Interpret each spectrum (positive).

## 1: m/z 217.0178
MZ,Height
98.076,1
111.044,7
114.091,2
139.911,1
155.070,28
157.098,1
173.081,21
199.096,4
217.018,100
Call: By mass alone: 111.044 C6H7O2+. It comes off at 2289 s.

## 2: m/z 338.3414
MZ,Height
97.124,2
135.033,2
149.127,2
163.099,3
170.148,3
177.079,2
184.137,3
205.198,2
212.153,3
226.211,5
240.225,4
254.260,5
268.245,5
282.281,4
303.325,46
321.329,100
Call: Ion formula probably C22H44NO+. A better scan would help confirm this. Much of the strong signal is not assigned to this ion. It comes off at 2306 s.

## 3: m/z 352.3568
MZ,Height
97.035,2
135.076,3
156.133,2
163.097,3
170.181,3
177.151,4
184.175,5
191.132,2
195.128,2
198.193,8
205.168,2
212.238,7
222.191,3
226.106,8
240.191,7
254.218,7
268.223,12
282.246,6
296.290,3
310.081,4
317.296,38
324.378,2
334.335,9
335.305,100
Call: The ion is C23H46NO+. A better scan would help confirm this. Much of the strong signal is not assigned to this ion. It comes off at 2312 s.

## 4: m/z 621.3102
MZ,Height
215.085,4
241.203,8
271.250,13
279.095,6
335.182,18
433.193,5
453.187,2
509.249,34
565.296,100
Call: The ion is C33H51O7P2+. A better scan would help confirm this. Much of the strong signal is not assigned to this ion. It comes off at 2315 s.

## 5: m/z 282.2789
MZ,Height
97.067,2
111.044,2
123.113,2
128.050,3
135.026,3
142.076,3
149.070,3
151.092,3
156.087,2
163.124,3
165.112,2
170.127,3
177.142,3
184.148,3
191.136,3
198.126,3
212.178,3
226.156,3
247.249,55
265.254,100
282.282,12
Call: Ion formula probably C18H36NO+. It comes off at 2382 s.

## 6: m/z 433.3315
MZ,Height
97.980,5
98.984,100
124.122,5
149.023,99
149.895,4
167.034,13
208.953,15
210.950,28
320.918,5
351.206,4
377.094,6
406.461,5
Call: Ion formula probably C27H45O4+. It comes off at 2397 s.

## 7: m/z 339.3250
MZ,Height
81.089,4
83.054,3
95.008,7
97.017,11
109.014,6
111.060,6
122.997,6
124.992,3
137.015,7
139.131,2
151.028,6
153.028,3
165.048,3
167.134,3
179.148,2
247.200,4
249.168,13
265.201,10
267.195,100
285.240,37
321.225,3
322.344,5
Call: The ion is C22H43O2+. A better scan would help confirm this. Much of the strong signal is not assigned to this ion. It comes off at 2427 s.

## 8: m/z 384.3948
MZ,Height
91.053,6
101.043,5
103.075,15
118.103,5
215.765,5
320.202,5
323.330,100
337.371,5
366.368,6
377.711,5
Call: Formula candidates: C23H50N3O+ (45% of fragment height). By mass alone: 91.053 C7H7+. It comes off at 2427 s.

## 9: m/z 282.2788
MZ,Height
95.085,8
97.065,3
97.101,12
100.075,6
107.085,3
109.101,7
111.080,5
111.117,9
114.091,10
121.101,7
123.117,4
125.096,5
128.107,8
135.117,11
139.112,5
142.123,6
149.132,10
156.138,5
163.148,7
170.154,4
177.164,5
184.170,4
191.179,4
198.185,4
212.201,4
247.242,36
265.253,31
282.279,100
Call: Tentatively the lipid FA 18:1 amide (C18H35NO, [M+H]+). It comes off at 2444 s.

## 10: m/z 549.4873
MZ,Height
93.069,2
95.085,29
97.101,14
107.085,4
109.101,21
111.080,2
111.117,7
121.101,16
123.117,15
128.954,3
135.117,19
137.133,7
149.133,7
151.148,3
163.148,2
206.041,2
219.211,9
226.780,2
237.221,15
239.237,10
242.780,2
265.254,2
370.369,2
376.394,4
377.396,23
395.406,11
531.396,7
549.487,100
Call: C35H65O4+; most likely C35H66O5 as [M+H-H2O]+. No structure assigned. Class: Glycerolipids. It comes off at 2461 s.

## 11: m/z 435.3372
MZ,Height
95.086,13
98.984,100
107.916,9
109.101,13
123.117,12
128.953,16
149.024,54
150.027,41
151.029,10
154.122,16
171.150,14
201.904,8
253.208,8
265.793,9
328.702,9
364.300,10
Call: By mass alone: 171.150 C9H19N2O+, 123.117 C9H15+, 109.101 C8H13+, 95.086 C7H11+. It comes off at 2471 s.

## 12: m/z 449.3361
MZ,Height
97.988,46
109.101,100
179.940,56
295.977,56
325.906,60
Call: Ion formula probably C26H45N2O4+. It comes off at 2473 s.

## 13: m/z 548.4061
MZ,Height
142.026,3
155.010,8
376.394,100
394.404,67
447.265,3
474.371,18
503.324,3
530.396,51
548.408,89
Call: Tentatively the lipid LPE O-24:2 (C29H58NO6P, [M+H]+). A better scan would help confirm this. It comes off at 2475 s.

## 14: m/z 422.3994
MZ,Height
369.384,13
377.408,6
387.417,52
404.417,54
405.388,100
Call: Ion formula probably C27H52NO2+. A better scan would help confirm this. Much of the strong signal is not assigned to this ion. It comes off at 2489 s.

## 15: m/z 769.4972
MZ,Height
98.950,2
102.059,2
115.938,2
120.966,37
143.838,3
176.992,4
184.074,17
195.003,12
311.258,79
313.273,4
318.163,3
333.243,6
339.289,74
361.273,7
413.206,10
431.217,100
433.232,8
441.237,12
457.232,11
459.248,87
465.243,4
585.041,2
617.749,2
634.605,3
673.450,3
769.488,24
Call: Ion formula probably C40H75NaO10P+. Class: Glycerophospholipids. It comes off at 2502 s.

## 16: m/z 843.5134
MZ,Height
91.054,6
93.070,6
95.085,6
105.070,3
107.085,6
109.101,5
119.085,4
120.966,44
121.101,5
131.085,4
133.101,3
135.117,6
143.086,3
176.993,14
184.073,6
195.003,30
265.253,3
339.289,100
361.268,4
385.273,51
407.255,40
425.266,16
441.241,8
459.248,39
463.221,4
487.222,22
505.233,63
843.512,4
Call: Ion formula probably C46H77NaO10P+. It comes off at 2517 s.

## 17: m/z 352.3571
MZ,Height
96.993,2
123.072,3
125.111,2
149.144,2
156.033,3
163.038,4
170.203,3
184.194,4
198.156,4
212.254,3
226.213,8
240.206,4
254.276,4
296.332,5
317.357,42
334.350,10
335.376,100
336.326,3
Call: The ion is C23H46NO+. A better scan would help confirm this. Much of the strong signal is not assigned to this ion. It comes off at 2529 s.

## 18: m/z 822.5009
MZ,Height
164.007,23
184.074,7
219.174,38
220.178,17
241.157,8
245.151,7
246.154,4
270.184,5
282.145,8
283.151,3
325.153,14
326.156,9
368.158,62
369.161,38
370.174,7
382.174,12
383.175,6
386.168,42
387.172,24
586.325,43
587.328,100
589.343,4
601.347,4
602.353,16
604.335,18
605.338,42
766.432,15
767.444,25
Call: C48H69N3NaO7+; most likely C48H69N3O7 as [M+Na]+. No structure assigned. A better scan would help confirm this. It comes off at 2532 s.
Structure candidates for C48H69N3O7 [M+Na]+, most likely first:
CC(C)(C)c1cc(Cn2c(=O)n(Cc3cc(C(C)(C)C)c(O)c(C(C)(C)C)c3)c(=O)n(Cc3cc(C(C)(C)C)c(O)c(C(C)(C)CO)c3)c2=O)cc(C(C)(C)C)c1O (in silico): 0.05
CC(C)(C)c1cc(Cn2c(=O)n(Cc3cc(C(C)(C)C)c(O)c(C(C)(C)C)c3)c(=O)n(C(O)c3cc(C(C)(C)C)c(O)c(C(C)(C)C)c3)c2=O)cc(C(C)(C)C)c1O (in silico): 0.03
CC(C)(C)c1cc(Cn2c(=O)n(Cc3cc(C(C)(C)C)c(O)c(C(C)(C)C)c3)c(=O)n(Cc3cc(C(C)(C)C)c(O)c(C(C)(C)C)c3O)c2=O)cc(C(C)(C)C)c1O (in silico): 0.03
not listed: 0.89

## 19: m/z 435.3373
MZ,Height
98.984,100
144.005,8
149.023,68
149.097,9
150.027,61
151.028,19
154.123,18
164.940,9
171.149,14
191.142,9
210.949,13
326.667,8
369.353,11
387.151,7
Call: By mass alone: 154.123 C9H16NO+, 149.097 C10H13O+. It comes off at 2536 s.

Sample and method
Species: Homo sapiens
Acquired on: LTQ Orbitrap Velos
Sample: treatment: icMERS-CoV infection; method: lipidomics, positive mode; material: Calu-3 2B4 cells; time: 24 hours
Study: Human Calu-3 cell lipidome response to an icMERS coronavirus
